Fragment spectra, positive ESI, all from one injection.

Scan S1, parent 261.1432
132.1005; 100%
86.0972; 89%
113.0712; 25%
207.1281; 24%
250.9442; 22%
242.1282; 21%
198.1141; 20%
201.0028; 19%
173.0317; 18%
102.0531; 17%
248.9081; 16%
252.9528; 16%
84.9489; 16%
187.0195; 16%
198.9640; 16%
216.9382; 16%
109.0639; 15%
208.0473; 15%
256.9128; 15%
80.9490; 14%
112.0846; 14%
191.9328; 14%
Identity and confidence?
Losses from the precursor: C5H7NO3 to 132.1005. Small ions: 113.0712 C5H9N2O+, 86.0972 C5H12N+. Often a marker: 86.0972 (leucine or isoleucine immonium); isomers are possible. Ranked ion formulas (unconfirmed): C11H21N2O5+ (score 0.44, explains 34%). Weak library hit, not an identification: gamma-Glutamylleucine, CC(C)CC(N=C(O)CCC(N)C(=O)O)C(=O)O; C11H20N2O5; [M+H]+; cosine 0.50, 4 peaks. tR 59 s.

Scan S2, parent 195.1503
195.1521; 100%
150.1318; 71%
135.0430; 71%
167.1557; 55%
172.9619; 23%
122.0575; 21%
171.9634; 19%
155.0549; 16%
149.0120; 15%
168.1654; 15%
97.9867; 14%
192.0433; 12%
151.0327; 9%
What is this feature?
Composition C11H19N2O+; not identified further. This scan alone may not settle the call. tR 115 s.

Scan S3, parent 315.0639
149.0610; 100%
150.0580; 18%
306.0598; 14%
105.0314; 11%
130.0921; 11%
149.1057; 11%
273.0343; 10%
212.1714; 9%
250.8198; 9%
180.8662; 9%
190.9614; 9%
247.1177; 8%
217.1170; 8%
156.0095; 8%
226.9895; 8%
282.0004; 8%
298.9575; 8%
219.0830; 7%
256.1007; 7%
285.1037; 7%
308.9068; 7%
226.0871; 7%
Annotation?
Ion formula probably C18H12NaO4+. This ion alone may not settle the call. tR 136 s.

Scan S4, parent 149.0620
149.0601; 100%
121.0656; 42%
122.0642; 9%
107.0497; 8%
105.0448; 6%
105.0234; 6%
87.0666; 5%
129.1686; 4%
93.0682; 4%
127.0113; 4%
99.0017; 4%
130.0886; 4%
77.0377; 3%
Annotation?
Losses from the precursor: CO to 121.0656. Small ions: 121.0656 C8H9O+, 107.0497 C7H7O+. No formula scored well. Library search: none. tR 144 s.

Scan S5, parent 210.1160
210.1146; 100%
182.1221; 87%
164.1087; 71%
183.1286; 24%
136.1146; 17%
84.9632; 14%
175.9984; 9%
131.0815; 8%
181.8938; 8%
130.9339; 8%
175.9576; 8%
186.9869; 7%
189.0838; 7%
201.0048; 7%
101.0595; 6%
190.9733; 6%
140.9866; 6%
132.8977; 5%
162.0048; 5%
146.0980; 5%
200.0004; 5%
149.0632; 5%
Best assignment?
Losses from the precursor: CH2O2 to 164.1087, C2H2O3 to 136.1146. No formula scored well. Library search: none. tR 179 s.

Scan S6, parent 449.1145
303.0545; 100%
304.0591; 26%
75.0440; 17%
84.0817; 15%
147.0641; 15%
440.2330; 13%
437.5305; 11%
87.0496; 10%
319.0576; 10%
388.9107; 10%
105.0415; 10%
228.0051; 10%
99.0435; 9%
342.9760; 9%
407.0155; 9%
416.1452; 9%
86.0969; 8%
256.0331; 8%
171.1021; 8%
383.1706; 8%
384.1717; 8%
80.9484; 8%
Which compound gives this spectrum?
Losses from the precursor: C6H10O4 to 303.0545. Small ions: 86.0969 C5H12N+, 84.0817 C5H10N+, 75.0440 C3H7O2+. Often a marker: 84.0817 (lysine or pipecolate immonium); isomers are possible. No formula scored well. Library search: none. tR 180 s.

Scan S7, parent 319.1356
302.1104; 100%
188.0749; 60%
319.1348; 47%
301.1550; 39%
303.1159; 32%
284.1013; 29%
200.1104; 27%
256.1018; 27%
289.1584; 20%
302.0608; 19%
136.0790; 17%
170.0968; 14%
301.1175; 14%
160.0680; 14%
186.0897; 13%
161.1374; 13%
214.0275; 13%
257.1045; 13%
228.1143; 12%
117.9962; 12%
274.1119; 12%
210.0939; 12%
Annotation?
Losses from the precursor: CH3NO to 274.1119. No formula scored well. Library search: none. tR 191 s.

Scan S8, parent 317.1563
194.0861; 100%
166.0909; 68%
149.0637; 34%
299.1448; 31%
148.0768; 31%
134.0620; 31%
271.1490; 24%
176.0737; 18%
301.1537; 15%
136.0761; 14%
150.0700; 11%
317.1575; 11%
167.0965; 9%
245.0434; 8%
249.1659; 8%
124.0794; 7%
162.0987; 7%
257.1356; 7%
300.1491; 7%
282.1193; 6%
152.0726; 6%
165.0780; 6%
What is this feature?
Losses from the precursor: H2O to 299.1448, CH2O2 to 271.1490. Small ions: 136.0761 C8H10NO+. No formula scored well. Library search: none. tR 195 s.

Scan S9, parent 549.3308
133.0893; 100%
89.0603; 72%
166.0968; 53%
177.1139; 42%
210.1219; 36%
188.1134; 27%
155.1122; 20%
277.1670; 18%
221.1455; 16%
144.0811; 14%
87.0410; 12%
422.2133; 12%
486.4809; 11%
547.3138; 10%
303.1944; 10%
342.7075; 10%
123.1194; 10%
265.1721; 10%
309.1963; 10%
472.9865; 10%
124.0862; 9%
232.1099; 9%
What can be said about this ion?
Small ions: 144.0811 C10H10N+, 89.0603 C4H9O2+. Often a marker: 89.0603 (polyethylene glycol unit); isomers are possible. No formula scored well. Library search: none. tR 204 s.

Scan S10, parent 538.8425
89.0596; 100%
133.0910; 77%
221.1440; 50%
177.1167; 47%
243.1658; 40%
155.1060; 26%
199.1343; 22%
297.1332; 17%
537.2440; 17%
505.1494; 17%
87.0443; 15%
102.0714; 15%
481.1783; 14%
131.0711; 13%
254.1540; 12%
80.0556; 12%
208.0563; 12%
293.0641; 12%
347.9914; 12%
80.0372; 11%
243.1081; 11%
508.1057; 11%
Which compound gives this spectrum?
Small ions: 89.0596 C4H9O2+, 87.0443 C4H7O2+. Often a marker: 89.0596 (polyethylene glycol unit); isomers are possible. No formula scored well. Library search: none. tR 204 s.

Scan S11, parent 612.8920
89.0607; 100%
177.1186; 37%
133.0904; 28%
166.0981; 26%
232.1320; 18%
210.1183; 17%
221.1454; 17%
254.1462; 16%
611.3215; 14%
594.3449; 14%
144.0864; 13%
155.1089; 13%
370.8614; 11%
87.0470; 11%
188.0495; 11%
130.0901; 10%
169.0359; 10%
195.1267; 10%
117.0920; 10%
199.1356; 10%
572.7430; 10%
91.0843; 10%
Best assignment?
Small ions: 89.0607 C4H9O2+. Often a marker: 89.0607 (polyethylene glycol unit); isomers are possible. No formula scored well. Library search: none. tR 210 s.

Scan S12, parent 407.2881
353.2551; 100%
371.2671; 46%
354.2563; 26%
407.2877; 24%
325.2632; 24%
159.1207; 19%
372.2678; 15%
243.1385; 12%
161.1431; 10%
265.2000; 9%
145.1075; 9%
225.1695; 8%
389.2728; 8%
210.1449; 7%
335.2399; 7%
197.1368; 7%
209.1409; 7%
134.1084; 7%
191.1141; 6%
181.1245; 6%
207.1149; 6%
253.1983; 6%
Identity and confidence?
Losses from the precursor: 2 H2O to 371.2671, 3 H2O to 353.2551. No formula scored well. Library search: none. tR 217 s.

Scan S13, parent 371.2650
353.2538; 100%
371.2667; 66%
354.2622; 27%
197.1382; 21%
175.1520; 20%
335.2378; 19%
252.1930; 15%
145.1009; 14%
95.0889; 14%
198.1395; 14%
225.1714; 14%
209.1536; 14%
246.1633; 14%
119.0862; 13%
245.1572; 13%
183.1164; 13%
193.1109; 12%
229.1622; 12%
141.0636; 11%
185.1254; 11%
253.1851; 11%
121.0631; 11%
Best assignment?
Losses from the precursor: H2O to 353.2538. Small ions: 145.1009 C11H13+, 119.0862 C9H11+. Ranked ion formulas (unconfirmed): C18H35N4O4+ (score 0.20, explains 60%). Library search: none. tR 218 s.

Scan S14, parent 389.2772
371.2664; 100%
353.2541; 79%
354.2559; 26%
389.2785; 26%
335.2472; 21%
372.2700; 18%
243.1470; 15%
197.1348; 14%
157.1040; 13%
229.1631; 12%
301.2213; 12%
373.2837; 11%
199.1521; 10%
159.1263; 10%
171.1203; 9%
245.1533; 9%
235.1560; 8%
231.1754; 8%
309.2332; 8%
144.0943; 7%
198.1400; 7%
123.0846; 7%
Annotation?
Losses from the precursor: H2O to 371.2664, 2 H2O to 353.2541. Ranked ion formulas (unconfirmed): C18H37N4O5+ (score 0.10, explains 56%). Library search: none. tR 218 s.

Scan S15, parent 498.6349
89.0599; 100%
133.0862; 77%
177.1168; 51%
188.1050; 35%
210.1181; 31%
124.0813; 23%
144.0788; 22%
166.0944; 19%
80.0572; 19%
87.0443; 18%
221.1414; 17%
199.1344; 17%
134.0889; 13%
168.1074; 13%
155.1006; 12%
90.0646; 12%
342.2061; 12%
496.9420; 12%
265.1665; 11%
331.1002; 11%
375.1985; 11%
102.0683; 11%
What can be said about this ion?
Small ions: 133.0862 C6H13O3+, 89.0599 C4H9O2+, 87.0443 C4H7O2+. Often a marker: 133.0862 (polyethylene glycol unit), 89.0599 (polyethylene glycol unit); isomers are possible. No formula scored well. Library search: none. tR 221 s.

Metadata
Organism or sample type: Homo sapiens
Instrument: impact
Method: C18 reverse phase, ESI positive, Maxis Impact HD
Time: day 6
Clinical group: healthy
Extract: ethanol-water (9:1)
Material: feces
Title: Malawi Legume Study
